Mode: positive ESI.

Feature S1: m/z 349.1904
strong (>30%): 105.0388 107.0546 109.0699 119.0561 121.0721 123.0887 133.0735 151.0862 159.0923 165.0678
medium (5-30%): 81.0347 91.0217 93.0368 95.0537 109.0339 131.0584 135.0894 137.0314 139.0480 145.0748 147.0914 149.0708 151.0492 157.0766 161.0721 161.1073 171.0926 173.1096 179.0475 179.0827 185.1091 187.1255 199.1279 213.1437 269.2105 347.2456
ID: Low-mass fragments fit 161.1073 C10H13N2+, 157.0766 C10H9N2+. Formula: undetermined. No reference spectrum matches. It comes off at 293 s.

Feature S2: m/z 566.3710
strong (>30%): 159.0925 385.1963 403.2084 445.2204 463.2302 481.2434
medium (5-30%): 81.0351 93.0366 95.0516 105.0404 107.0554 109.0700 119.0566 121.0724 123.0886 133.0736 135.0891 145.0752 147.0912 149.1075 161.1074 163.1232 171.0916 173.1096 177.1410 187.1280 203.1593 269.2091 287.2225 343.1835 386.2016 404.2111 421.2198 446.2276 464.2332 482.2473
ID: Low-mass fragments fit 171.0916 C11H11N2+, 163.1232 C10H15N2+, 161.1074 C10H13N2+, 149.1075 C9H13N2+. Formula: undetermined. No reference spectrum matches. It comes off at 299 s.

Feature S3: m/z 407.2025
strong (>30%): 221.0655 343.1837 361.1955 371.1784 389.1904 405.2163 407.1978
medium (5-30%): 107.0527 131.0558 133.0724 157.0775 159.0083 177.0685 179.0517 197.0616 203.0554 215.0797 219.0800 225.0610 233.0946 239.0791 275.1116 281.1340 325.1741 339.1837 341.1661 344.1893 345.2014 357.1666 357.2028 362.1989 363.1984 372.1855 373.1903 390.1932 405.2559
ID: Neutral losses: H2O to 389.1904, CH2O2 to 361.1955. Formula: undetermined. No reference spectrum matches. It comes off at 212 s.

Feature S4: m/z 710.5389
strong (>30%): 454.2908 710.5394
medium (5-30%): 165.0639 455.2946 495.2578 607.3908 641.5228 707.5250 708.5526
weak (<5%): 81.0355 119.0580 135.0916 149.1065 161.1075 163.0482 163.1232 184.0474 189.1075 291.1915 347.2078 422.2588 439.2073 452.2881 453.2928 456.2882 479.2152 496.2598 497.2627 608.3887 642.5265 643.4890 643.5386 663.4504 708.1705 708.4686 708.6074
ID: Low-mass fragments fit 161.1075 C10H13N2+, 135.0916 C8H11N2+. Formula: undetermined. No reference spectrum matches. It comes off at 632 s.

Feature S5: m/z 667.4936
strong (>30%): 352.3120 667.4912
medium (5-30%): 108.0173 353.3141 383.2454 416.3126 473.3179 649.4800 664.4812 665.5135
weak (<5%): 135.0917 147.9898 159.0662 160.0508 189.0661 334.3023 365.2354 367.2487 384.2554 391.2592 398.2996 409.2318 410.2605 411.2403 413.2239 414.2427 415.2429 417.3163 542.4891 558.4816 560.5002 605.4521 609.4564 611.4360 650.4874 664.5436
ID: Neutral losses: H2O to 649.4800. Low-mass fragments fit 159.0662 C8H7N4+, 135.0917 C8H11N2+. Formula: undetermined. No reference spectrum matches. It comes off at 611 s.

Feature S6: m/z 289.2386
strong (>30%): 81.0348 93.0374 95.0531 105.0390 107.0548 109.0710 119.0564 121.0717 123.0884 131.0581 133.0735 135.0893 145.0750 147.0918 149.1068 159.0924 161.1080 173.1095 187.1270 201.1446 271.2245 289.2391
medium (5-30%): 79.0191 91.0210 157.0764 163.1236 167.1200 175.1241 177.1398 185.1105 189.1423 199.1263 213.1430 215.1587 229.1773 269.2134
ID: Low-mass fragments fit 163.1236 C10H15N2+, 149.1068 C9H13N2+. Formula: undetermined. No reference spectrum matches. It comes off at 389 s.

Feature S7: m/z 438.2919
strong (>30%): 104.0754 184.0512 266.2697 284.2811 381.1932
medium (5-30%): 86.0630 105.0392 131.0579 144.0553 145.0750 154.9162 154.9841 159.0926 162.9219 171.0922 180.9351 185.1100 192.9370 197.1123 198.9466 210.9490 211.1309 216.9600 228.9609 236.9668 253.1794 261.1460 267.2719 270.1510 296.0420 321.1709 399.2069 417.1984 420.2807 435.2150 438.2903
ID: Low-mass fragments fit 171.0922 C11H11N2+, 144.0553 C8H6N3+. Formula: undetermined. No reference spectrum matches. It comes off at 333 s.

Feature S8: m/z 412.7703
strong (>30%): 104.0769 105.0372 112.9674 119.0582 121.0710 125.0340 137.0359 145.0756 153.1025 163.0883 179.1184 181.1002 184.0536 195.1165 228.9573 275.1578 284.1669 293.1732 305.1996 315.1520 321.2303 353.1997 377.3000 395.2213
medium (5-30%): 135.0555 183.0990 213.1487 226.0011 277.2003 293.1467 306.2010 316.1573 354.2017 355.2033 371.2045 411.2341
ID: Low-mass fragments fit 153.1025 C8H13N2O+, 145.0756 C9H9N2+, 125.0340 C5H5N2O2+. Formula: undetermined. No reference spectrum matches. It comes off at 383 s.

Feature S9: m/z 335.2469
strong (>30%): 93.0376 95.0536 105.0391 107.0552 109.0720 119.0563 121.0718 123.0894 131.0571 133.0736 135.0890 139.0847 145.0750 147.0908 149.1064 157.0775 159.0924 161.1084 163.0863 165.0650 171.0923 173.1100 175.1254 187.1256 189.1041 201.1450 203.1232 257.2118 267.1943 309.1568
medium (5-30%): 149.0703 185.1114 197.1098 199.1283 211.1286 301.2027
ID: Low-mass fragments fit 171.0923 C11H11N2+. Formula: undetermined. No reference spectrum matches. It comes off at 391 s.

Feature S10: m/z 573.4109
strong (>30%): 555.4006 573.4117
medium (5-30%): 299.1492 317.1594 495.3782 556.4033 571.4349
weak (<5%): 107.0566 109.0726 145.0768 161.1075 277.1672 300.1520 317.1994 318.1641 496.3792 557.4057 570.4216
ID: Neutral losses: H2O to 555.4006. Low-mass fragments fit 161.1075 C10H13N2+. Formula: undetermined. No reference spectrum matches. It comes off at 574 s.

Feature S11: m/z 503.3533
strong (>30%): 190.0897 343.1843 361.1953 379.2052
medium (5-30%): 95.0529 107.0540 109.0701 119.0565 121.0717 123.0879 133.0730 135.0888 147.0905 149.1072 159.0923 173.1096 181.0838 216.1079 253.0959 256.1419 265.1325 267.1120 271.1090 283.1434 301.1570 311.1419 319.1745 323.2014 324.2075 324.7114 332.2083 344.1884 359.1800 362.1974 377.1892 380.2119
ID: Low-mass fragments fit 149.1072 C9H13N2+. Formula: undetermined. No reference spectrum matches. It comes off at 220 s.

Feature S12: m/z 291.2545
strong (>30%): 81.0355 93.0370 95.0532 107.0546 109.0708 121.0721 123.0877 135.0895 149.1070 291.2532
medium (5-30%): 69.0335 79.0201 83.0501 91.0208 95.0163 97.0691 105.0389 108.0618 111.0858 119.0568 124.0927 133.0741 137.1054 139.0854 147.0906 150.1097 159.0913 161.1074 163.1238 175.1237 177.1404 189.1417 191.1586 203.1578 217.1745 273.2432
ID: Neutral losses: H2O to 273.2432. Low-mass fragments fit 161.1074 C10H13N2+, 149.1070 C9H13N2+, 69.0335 C4H5O+. Formula: undetermined. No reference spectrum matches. It comes off at 295 s.

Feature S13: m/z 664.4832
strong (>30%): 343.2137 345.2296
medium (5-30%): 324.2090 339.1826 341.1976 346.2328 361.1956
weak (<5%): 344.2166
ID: Formula candidates: C35H70NO8S+, score 0.24. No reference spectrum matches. It comes off at 221 s.

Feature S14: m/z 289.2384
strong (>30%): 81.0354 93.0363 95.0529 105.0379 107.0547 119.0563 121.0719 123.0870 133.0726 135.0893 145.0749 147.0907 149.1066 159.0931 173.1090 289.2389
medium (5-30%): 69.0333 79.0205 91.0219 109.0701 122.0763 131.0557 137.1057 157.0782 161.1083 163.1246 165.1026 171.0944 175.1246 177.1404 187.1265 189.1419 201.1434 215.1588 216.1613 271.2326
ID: Low-mass fragments fit 69.0333 C4H5O+. Formula: undetermined. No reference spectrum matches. It comes off at 525 s.

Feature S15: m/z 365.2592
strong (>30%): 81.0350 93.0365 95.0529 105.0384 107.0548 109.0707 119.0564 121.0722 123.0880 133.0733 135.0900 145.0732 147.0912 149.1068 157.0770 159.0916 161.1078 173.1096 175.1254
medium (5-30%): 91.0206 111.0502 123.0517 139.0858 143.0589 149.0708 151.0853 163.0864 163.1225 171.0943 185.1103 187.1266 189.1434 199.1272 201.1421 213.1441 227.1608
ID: Low-mass fragments fit 163.1225 C10H15N2+, 161.1078 C10H13N2+, 149.1068 C9H13N2+. Formula: undetermined. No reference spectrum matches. It comes off at 232 s.

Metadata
Sample origin: Sarcophyton glaucum
Instrument: maXis
Preparation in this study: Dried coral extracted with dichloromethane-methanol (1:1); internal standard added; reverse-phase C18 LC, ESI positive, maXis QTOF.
Extract: dichloromethane-methanol (1:1)
Latitude and longitude as deposited: 7.27 N, 134.53 E
Method: C18 reverse phase, ESI positive, maXis
Genotype: clade F
Material: soft coral tissue, dried
Title: Sarcophyton coral samples from Palau
